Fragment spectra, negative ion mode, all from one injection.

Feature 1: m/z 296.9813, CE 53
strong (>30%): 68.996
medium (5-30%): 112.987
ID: Composition C5H4F6NaO6-; not identified further. Another ion of the same compound would help confirm this. Estimated probability 0.97. It comes off at 1.3 min.

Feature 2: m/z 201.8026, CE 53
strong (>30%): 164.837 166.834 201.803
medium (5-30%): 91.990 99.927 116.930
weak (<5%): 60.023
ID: Reads as inorganic or metal-containing ion. Estimated probability 0.80. It comes off at 1.5 min.

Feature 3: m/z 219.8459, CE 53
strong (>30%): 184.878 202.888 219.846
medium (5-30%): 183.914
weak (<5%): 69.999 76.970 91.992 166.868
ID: Reads as inorganic or metal-containing ion. Estimated probability 0.80. It comes off at 1.5 min.

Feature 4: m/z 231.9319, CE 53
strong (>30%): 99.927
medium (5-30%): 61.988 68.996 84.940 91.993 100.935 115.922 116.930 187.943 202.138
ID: Reads as inorganic or metal-containing ion. Estimated probability 0.80. It comes off at 1.5 min.

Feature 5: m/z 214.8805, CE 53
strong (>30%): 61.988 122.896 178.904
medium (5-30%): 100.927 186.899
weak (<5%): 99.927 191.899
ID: Reads as inorganic or metal-containing ion. Estimated probability 0.80. It comes off at 1.5 min.

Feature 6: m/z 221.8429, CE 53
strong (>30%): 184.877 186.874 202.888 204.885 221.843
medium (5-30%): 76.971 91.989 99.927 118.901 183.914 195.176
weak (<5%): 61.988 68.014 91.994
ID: Reads as inorganic or metal-containing ion. Estimated probability 0.80. It comes off at 1.5 min.

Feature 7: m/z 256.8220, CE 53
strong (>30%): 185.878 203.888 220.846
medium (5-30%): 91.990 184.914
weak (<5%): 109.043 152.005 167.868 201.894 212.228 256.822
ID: Reads as inorganic or metal-containing ion. Estimated probability 0.80. It comes off at 1.5 min.

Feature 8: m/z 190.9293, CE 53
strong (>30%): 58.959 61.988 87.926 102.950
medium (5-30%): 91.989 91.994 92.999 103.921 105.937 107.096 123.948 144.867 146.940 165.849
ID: Reads as inorganic or metal-containing ion. Estimated probability 0.80. It comes off at 1.6 min.

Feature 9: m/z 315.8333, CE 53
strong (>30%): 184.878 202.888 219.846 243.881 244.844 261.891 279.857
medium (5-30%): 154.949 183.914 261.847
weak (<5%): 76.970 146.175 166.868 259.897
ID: Reads as inorganic or metal-containing ion. Estimated probability 0.80. It comes off at 1.6 min.

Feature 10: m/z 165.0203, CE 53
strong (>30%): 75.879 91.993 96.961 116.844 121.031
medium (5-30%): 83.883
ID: Reads as inorganic or metal-containing ion. Estimated probability 0.65. The spectrum may be mixed. It comes off at 1.6 min.

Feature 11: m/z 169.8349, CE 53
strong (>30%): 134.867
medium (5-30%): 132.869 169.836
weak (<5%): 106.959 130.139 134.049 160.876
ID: Reads as inorganic or metal-containing ion. This scan alone may not settle the call. Estimated probability 0.78. It comes off at 1.6 min.

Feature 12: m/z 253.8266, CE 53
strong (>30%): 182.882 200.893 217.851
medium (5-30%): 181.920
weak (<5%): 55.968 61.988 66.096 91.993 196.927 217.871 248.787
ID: Reads as inorganic or metal-containing ion. Estimated probability 0.80. It comes off at 1.6 min.

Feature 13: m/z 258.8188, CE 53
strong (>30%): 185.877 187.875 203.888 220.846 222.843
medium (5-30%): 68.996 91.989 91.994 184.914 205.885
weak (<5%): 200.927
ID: Reads as inorganic or metal-containing ion. Estimated probability 0.80. It comes off at 1.6 min.

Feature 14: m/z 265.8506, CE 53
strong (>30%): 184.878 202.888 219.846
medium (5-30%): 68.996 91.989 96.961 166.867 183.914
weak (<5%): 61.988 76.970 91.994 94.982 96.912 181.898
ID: Reads as inorganic or metal-containing ion. Estimated probability 0.80. It comes off at 1.6 min.

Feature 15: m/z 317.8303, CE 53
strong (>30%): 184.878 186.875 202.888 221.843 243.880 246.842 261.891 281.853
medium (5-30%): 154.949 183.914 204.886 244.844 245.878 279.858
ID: Reads as inorganic or metal-containing ion. Estimated probability 0.80. It comes off at 1.6 min.

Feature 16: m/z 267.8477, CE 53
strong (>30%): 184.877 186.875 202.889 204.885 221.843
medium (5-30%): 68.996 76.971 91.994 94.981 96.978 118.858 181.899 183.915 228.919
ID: Reads as inorganic or metal-containing ion. Estimated probability 0.80. It comes off at 1.8 min.

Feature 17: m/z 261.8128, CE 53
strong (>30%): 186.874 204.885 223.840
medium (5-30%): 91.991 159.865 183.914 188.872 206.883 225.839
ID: Reads as inorganic or metal-containing ion. Estimated probability 0.80. It comes off at 1.8 min.

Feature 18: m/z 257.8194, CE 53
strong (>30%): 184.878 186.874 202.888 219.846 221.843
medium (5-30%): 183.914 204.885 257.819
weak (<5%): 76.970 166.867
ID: Reads as inorganic or metal-containing ion. Estimated probability 0.80. It comes off at 1.8 min.

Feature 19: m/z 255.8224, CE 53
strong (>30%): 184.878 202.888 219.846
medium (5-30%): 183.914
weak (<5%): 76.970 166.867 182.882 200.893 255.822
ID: Reads as inorganic or metal-containing ion. Estimated probability 0.80. It comes off at 1.8 min.

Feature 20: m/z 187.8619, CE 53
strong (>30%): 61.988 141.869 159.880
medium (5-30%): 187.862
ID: Reads as inorganic or metal-containing ion. Estimated probability 0.80. It comes off at 1.8 min.

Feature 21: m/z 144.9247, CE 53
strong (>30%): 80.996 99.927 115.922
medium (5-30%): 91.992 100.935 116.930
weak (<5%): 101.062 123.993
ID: Reads as inorganic or metal-containing ion. Estimated probability 0.80. The spectrum may be mixed. It comes off at 1.8 min.

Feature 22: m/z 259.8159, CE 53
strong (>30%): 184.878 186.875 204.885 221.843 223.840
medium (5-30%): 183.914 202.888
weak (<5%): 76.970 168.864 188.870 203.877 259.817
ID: Reads as inorganic or metal-containing ion. Estimated probability 0.80. It comes off at 1.9 min.

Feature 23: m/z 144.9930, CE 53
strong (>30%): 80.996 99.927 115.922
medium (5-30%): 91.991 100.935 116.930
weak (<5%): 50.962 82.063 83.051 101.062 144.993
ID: Reads as inorganic or metal-containing ion. Estimated probability 0.80. It comes off at 1.9 min.

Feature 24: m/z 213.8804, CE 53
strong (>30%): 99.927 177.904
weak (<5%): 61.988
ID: Reads as inorganic or metal-containing ion. Estimated probability 0.80. It comes off at 1.9 min.

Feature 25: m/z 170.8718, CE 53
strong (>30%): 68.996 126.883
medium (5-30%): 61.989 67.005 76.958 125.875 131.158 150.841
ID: Reads as inorganic or metal-containing ion. Estimated probability 0.80. It comes off at 1.9 min.

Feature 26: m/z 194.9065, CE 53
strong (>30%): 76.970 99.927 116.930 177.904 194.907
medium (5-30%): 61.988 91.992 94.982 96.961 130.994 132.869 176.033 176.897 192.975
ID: Reads as inorganic or metal-containing ion. Estimated probability 0.80. It comes off at 2.0 min.

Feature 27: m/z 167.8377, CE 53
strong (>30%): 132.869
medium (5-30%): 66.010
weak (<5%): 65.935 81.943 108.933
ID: Reads as inorganic or metal-containing ion. Estimated probability 0.65. It comes off at 2.1 min.

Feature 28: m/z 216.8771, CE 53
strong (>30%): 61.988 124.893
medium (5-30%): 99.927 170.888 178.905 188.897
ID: Reads as inorganic or metal-containing ion. Estimated probability 0.80. It comes off at 2.1 min.

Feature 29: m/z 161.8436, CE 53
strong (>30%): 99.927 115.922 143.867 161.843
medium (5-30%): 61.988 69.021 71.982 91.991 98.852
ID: Reads as inorganic or metal-containing ion. Estimated probability 0.80. The spectrum may be mixed. It comes off at 2.2 min.

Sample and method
Acquired on: Thermo Q Exactive Orbitrap
This injection: run type: blank
Data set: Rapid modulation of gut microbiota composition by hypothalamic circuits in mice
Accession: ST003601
